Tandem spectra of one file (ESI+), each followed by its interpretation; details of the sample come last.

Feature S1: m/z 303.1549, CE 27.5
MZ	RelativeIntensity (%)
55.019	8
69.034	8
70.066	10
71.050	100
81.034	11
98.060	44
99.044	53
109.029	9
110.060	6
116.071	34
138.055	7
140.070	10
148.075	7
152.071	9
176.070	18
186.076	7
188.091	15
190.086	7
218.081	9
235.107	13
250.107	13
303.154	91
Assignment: [M+H]+ of C13H22N2O6; probably Mycosporine glutaminol, COC1=C(NC(CO)CCC(N)=O)CC(O)(CO)CC1=O or a near isomer.
Ranked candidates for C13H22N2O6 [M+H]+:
Mycosporine glutaminol, COC1=C(NC(CO)CCC(N)=O)CC(O)(CO)CC1=O: 0.27
not listed: 0.73
Peaks:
55.019 C3H3O+
69.034 C4H5O+
70.066 C4H8N+
71.050 C4H7O+
81.034 C5H5O+
98.060 C5H8NO+
99.044 C5H7O2+
109.029 C6H5O2+
110.060 C6H8NO+
116.071 C5H10NO2+
138.055 C7H8NO2+
140.070 C7H10NO2+
148.075 C9H10NO+
152.071 C8H10NO2+
176.070 C10H10NO2+
186.076 C8H12NO4+
188.091 C8H14NO4+
190.086 C11H12NO2+
218.081 C12H12NO3+
235.107 C12H15N2O3+
250.107 C13H16NO4+
303.154 C13H23N2O6+ precursor

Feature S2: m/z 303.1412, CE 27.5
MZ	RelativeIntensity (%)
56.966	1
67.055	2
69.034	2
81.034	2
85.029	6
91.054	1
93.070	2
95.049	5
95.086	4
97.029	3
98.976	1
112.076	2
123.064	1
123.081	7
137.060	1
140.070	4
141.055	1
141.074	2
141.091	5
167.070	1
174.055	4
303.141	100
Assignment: By mass alone: 123.081 C8H11O+, 97.029 C5H5O2+, 95.086 C7H11+, 95.049 C6H7O+, 93.070 C7H9+, 91.054 C7H7+, 85.029 C4H5O2+, 81.034 C5H5O+, 69.034 C4H5O+, 67.055 C5H7+. No confident formula. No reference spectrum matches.

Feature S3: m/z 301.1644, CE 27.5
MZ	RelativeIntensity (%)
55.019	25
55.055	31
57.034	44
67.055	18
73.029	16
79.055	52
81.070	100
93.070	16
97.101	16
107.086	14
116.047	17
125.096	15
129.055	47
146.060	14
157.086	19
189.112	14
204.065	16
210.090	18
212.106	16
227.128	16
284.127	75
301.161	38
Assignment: Ion formula probably C15H25O6+.
Peaks:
55.019 C3H3O+
55.055 C4H7+
57.034 C3H5O+
67.055 C5H7+
73.029 C3H5O2+
79.055 C6H7+
81.070 C6H9+
93.070 C7H9+
97.101 C7H13+
107.086 C8H11+
125.096 C8H13O+
129.055 C6H9O3+
157.086 C8H13O3+
189.112 C9H17O4+
227.128 C12H19O4+
301.161 C15H25O6+ precursor

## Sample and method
Study organism: Cercis glabra
Mass spectrometer: Q Exactive
Dataset: Reference metabolome of Cercis glabra, several tissues, redundant spectra removed
